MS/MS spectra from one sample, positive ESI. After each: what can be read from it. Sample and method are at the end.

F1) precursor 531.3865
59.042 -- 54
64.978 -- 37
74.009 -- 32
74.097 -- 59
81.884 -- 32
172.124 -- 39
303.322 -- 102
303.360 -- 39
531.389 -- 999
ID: Tentative composition C27H56NaO8+. Another ion of the same compound would help confirm this. Eluted at 11.5 min.

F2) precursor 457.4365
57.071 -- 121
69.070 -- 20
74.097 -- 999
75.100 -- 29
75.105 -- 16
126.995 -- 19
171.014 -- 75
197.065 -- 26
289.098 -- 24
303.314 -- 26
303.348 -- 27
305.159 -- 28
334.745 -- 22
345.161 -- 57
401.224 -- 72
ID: Low-mass fragments fit 74.097 C4H12N+. Formula candidates: C27H57N2O3+ (31% of fragment height). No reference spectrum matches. Eluted at 11.1 min.

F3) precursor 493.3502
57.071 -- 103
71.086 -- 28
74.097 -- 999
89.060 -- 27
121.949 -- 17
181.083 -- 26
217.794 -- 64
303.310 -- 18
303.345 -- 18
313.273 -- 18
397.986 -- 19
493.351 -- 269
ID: Low-mass fragments fit 74.097 C4H12N+. No formula scored well. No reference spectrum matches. Eluted at 11.2 min.

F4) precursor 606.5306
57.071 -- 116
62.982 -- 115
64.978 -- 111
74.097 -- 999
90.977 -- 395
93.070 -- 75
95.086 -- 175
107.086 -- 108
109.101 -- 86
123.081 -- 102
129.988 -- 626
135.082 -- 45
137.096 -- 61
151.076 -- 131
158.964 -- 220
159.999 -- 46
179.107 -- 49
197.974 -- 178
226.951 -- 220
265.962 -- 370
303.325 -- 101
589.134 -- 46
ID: Low-mass fragments fit 151.076 C9H11O2+, 137.096 C9H13O+, 123.081 C8H11O+, 109.101 C8H13+, 107.086 C8H11+, 95.086 C7H11+, 93.070 C7H9+, 74.097 C4H12N+. No formula scored well. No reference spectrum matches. Eluted at 11.4 min.

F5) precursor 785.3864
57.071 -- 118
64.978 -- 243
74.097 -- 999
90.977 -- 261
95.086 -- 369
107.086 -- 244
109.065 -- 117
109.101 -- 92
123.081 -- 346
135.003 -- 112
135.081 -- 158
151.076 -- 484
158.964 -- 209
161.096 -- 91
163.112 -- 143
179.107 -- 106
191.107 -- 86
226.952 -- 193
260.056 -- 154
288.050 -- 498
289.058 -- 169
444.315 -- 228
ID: C41H57N2O13+; most likely C41H56N2O13 as [M+H]+. No structure assigned. Confidence 0.82. Eluted at 11.9 min.
Annotated peaks: m/z 57.071 C4H9+; m/z 74.097 C4H12N+; m/z 95.086 C7H11+; m/z 107.086 C8H11+; m/z 109.065 C7H9O+; m/z 109.101 C8H13+; m/z 123.081 C8H11O+; m/z 135.003 C2H3N2O5+; m/z 135.081 C9H11O+; m/z 151.076 C9H11O2+; m/z 161.096 C11H13O+; m/z 163.112 C11H15O+; m/z 179.107 C11H15O2+; m/z 191.107 C12H15O2+; m/z 260.056 C13H10NO5+; m/z 288.050 C14H10NO6+; m/z 289.058 C14H11NO6+•; m/z 444.315 C30H40N2O+•

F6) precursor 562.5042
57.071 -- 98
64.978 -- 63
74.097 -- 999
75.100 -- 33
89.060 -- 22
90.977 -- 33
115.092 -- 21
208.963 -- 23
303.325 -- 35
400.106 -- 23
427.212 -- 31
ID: Low-mass fragments fit 74.097 C4H12N+. Formula candidates: C32H68NO6+ (40% of fragment height). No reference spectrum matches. Eluted at 11.4 min.

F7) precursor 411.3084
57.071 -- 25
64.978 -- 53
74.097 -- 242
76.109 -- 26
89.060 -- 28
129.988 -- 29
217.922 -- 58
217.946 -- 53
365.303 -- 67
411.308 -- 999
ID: Losses from the precursor: CH2O2 to 365.303. Low-mass fragments fit 89.060 C4H9O2+. No formula scored well. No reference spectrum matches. Eluted at 11.3 min.

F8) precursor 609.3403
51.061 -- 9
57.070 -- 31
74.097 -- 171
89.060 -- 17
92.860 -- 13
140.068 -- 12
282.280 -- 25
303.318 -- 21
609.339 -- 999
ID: Low-mass fragments fit 89.060 C4H9O2+, 74.097 C4H12N+, 57.070 C4H9+. No formula scored well. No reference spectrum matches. Eluted at 11.2 min.

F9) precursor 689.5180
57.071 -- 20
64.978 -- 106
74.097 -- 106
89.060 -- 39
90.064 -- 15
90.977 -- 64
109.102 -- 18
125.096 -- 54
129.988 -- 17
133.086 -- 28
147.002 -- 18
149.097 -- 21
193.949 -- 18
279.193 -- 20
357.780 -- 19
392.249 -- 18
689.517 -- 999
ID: Ion formula C36H74NaO10+; adduct and structure open. Another ion of the same compound would help confirm this. Eluted at 11.9 min.

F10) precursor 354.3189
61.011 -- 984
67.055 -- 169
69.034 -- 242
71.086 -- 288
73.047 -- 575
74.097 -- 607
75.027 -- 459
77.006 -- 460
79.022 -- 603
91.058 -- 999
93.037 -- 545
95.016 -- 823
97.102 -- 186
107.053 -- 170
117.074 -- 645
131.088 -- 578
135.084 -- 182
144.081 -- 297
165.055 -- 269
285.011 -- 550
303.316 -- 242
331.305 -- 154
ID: Low-mass fragments fit 144.081 C10H10N+, 97.102 C7H13+, 74.097 C4H12N+, 71.086 C5H11+, 69.034 C4H5O+. No formula scored well. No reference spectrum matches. Eluted at 11.3 min.

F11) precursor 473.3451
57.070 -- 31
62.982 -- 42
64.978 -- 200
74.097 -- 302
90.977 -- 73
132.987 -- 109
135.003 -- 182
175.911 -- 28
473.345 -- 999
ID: Low-mass fragments fit 74.097 C4H12N+, 57.070 C4H9+. No formula scored well. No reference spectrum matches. Eluted at 11.7 min.

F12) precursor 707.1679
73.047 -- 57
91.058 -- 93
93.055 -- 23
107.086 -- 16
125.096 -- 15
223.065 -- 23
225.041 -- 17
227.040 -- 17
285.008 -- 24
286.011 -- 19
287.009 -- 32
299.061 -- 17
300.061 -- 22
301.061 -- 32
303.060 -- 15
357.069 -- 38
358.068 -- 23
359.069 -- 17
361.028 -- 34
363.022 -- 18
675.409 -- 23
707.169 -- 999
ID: Low-mass fragments fit 107.086 C8H11+, 93.055 C3H9O3+. No formula scored well. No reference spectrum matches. Eluted at 11.5 min.

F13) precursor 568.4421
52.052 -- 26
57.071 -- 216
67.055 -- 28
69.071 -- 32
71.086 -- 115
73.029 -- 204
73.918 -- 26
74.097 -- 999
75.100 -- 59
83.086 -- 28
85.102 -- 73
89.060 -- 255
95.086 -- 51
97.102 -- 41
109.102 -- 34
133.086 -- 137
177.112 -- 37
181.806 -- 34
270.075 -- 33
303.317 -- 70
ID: Tentative composition C29H62NO9+. The call may need more than this one scan. Confidence 0.61. Eluted at 11.1 min.
Annotated peaks: m/z 57.071 C4H9+; m/z 71.086 C5H11+; m/z 73.029 C3H5O2+; m/z 85.102 C6H13+; m/z 89.060 C4H9O2+; m/z 95.086 C7H11+; m/z 97.102 C7H13+; m/z 133.086 C6H13O3+

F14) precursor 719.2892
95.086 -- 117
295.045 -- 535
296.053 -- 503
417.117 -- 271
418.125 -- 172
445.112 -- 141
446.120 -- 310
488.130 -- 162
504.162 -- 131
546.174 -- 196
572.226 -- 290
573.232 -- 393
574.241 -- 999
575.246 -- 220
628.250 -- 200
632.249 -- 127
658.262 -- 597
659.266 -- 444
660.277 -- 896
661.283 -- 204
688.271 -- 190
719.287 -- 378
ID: Losses from the precursor: C6H10O4 to 573.232. Low-mass fragments fit 95.086 C7H11+. No formula scored well. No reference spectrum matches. Eluted at 11.8 min.

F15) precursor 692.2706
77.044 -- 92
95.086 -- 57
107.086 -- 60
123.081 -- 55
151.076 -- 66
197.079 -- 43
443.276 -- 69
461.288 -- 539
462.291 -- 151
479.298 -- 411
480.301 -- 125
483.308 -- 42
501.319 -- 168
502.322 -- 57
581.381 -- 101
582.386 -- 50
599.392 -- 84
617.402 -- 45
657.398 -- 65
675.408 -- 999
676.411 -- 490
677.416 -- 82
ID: Low-mass fragments fit 151.076 C9H11O2+, 123.081 C8H11O+, 107.086 C8H11+, 95.086 C7H11+. No formula scored well. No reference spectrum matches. Eluted at 11.6 min.

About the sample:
MS platform: Q Exactive HF
Preparation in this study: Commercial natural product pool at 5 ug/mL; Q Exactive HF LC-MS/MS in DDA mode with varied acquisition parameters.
Sample: method: DDA, isolation window setting 3; dose: 5 ug/mL; material: commercial natural products pool
Study: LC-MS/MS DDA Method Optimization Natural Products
Tags: Natural compounds, Parameters, DDA
MassIVE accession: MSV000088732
